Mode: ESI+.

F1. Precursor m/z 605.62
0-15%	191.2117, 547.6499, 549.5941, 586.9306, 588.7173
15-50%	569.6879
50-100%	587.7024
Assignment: Likely inorganic or metal-containing ion. tR 66.7 min.

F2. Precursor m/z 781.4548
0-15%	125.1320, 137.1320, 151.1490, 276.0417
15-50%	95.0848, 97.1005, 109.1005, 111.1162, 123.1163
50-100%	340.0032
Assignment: Small ions: 137.1320 C10H17+, 125.1320 C9H17+, 123.1163 C9H15+, 111.1162 C8H15+, 109.1005 C8H13+, 97.1005 C7H13+, 95.0848 C7H11+. tR 66.7 min.

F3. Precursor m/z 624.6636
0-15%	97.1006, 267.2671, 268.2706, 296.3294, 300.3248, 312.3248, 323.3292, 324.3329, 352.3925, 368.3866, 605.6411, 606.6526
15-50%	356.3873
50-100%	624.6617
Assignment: Small ions: 97.1006 C7H13+. tR 66.9 min.

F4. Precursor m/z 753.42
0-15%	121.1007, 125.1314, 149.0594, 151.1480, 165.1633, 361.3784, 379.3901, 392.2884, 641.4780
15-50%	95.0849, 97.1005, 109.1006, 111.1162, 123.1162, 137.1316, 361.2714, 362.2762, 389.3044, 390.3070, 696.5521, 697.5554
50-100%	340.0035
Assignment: Small ions: 165.1633 C12H21+, 151.1480 C11H19+, 137.1316 C10H17+, 125.1314 C9H17+, 123.1162 C9H15+, 121.1007 C9H13+, 111.1162 C8H15+, 109.1006 C8H13+, 97.1005 C7H13+, 95.0849 C7H11+. tR 67.0 min.

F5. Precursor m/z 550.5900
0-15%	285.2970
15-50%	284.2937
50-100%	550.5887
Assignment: Unknown. tR 67.1 min.

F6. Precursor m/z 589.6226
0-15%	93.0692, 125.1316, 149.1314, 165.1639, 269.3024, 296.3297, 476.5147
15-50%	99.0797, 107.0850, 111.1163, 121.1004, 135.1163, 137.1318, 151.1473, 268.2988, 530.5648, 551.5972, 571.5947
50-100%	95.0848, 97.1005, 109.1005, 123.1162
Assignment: Small ions: 151.1473 C11H19+, 149.1314 C11H17+, 137.1318 C10H17+, 135.1163 C10H15+, 125.1316 C9H17+, 123.1162 C9H15+, 121.1004 C9H13+, 111.1163 C8H15+, 109.1005 C8H13+, 107.0850 C8H11+, 97.1005 C7H13+, 95.0848 C7H11+, 93.0692 C7H9+. tR 67.2 min.

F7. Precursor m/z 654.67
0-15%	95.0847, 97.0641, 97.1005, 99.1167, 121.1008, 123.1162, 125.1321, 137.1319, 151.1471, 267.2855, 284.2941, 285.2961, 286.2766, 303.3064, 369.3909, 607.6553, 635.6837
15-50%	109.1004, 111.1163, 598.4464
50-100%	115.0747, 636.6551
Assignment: Small ions: 151.1471 C11H19+, 137.1319 C10H17+, 125.1321 C9H17+, 123.1162 C9H15+, 121.1008 C9H13+, 115.0747 C6H11O2+, 111.1163 C8H15+, 109.1004 C8H13+, 97.1005 C7H13+, 97.0641 C6H9O+, 95.0847 C7H11+. tR 67.2 min.

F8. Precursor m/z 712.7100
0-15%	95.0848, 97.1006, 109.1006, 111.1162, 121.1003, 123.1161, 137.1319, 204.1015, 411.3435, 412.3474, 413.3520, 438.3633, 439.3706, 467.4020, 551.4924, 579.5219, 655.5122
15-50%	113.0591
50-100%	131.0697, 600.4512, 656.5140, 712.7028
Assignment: Small ions: 137.1319 C10H17+, 131.0697 C6H11O3+, 123.1161 C9H15+, 121.1003 C9H13+, 113.0591 C6H9O2+, 111.1162 C8H15+, 109.1006 C8H13+, 97.1006 C7H13+, 95.0848 C7H11+. tR 67.3 min.

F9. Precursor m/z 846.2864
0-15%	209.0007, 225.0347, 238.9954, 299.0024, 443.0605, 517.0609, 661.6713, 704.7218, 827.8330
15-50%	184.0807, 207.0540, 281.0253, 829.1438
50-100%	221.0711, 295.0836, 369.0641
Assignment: Likely siloxane background ion. This scan alone may not settle the call. tR 67.3 min.

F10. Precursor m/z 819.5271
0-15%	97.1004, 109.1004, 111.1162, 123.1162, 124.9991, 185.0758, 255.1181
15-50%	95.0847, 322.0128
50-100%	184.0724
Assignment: Small ions: 123.1162 C9H15+, 111.1162 C8H15+, 109.1004 C8H13+, 97.1004 C7H13+, 95.0847 C7H11+. tR 67.6 min.

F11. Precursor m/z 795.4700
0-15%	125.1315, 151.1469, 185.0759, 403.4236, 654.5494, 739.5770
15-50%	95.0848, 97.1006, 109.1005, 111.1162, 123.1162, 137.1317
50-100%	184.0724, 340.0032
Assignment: Small ions: 151.1469 C11H19+, 137.1317 C10H17+, 125.1315 C9H17+, 123.1162 C9H15+, 111.1162 C8H15+, 109.1005 C8H13+, 97.1006 C7H13+, 95.0848 C7H11+. tR 67.6 min.

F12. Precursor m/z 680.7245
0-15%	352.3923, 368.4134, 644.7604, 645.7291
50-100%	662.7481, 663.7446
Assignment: Likely inorganic or metal-containing ion. tR 67.6 min.

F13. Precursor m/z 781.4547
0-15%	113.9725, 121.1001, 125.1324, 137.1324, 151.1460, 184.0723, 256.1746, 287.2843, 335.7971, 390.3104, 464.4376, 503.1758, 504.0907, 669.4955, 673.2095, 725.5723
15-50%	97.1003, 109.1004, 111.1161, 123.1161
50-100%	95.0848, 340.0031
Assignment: Small ions: 137.1324 C10H17+, 125.1324 C9H17+, 123.1161 C9H15+, 121.1001 C9H13+, 111.1161 C8H15+, 109.1004 C8H13+, 97.1003 C7H13+, 95.0848 C7H11+. tR 67.7 min.

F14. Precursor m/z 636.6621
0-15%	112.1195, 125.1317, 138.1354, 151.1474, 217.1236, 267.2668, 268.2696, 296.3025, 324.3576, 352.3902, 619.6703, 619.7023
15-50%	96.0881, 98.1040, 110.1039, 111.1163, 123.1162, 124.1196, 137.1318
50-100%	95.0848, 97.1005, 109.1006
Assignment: Small ions: 151.1474 C11H19+, 137.1318 C10H17+, 125.1317 C9H17+, 123.1162 C9H15+, 111.1163 C8H15+, 109.1006 C8H13+, 97.1005 C7H13+, 95.0848 C7H11+. tR 67.8 min.

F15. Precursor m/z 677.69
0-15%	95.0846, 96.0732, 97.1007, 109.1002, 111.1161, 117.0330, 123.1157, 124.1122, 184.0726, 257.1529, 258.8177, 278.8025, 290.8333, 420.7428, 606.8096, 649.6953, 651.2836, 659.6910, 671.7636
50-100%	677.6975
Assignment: Small ions: 124.1122 C8H14N+, 123.1157 C9H15+, 111.1161 C8H15+, 109.1002 C8H13+, 97.1007 C7H13+, 95.0846 C7H11+. tR 67.8 min.

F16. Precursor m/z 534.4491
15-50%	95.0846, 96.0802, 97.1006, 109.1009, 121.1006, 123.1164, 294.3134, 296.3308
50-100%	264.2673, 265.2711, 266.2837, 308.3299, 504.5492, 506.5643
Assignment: Small ions: 123.1164 C9H15+, 121.1006 C9H13+, 109.1009 C8H13+, 97.1006 C7H13+, 96.0802 C6H10N+, 95.0846 C7H11+. tR 67.8 min.

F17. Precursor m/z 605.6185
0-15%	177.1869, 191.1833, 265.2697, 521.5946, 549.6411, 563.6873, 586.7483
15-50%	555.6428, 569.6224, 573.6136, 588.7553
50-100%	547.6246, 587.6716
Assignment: Likely inorganic or metal-containing ion. tR 67.9 min.

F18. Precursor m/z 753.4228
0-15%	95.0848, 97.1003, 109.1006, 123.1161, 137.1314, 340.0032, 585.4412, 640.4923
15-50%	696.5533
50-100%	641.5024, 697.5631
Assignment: Small ions: 123.1161 C9H15+, 109.1006 C8H13+, 95.0848 C7H11+. tR 68.1 min.

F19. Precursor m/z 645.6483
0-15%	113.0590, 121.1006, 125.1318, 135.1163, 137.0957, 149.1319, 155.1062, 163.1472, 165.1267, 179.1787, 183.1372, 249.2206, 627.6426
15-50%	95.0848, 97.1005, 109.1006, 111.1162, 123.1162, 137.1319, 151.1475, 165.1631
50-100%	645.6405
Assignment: Small ions: 165.1631 C12H21+, 165.1267 C11H17O+, 163.1472 C12H19+, 155.1062 C9H15O2+, 151.1475 C11H19+, 149.1319 C11H17+, 137.1319 C10H17+, 137.0957 C9H13O+, 135.1163 C10H15+, 125.1318 C9H17+, 123.1162 C9H15+, 121.1006 C9H13+, 113.0590 C6H9O2+, 111.1162 C8H15+, 109.1006 C8H13+, 97.1005 C7H13+, 95.0848 C7H11+. tR 68.1 min.

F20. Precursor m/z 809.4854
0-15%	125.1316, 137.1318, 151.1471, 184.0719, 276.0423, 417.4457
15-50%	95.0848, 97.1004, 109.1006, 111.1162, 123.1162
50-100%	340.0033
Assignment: Small ions: 137.1318 C10H17+, 125.1316 C9H17+, 123.1162 C9H15+, 111.1162 C8H15+, 109.1006 C8H13+, 97.1004 C7H13+, 95.0848 C7H11+. tR 68.2 min.

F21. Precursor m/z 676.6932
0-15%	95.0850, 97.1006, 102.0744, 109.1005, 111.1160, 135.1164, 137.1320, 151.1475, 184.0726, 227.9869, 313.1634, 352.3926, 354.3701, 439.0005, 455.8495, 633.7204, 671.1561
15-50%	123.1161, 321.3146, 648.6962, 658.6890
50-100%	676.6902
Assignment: Small ions: 151.1475 C11H19+, 137.1320 C10H17+, 135.1164 C10H15+, 123.1161 C9H15+, 111.1160 C8H15+, 109.1005 C8H13+, 97.1006 C7H13+, 95.0850 C7H11+. tR 68.7 min.

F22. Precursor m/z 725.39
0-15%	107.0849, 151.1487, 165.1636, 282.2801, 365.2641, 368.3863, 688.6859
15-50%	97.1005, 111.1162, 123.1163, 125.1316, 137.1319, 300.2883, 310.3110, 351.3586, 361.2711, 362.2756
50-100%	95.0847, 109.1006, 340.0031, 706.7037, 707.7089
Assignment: Small ions: 165.1636 C12H21+, 137.1319 C10H17+, 125.1316 C9H17+, 123.1163 C9H15+, 111.1162 C8H15+, 109.1006 C8H13+, 107.0849 C8H11+, 97.1005 C7H13+, 95.0847 C7H11+. tR 68.7 min.

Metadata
Source: Homo sapiens
Mass spectrometer: LTQ Orbitrap Velos
Material: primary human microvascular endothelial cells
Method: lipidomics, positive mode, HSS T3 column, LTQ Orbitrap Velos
Time: 0 h
Treatment: mock infection
Extract: MPLEx chloroform phase (lipids)
Study: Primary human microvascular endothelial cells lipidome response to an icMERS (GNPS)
